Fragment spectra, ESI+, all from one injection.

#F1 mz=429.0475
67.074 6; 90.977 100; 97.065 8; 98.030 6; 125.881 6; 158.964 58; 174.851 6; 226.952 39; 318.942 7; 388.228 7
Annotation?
Reads as inorganic or metal-containing ion. RT = 282 s

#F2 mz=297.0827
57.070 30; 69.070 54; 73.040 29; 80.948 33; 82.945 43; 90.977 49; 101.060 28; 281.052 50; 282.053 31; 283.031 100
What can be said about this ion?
Small ions: 101.060 C5H9O2+, 73.040 C2H5N2O+, 69.070 C5H9+, 57.070 C4H9+. RT = 296 s

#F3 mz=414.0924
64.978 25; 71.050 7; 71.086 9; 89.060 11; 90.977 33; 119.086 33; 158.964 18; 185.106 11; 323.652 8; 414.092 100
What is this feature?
Small ions: 119.086 C9H11+, 89.060 C4H9O2+, 71.086 C5H11+, 71.050 C4H7O+. RT = 337 s

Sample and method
Instrument: Q Exactive
Run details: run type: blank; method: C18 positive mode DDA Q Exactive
Dataset: Maternal Infant Mouse Antibiotics
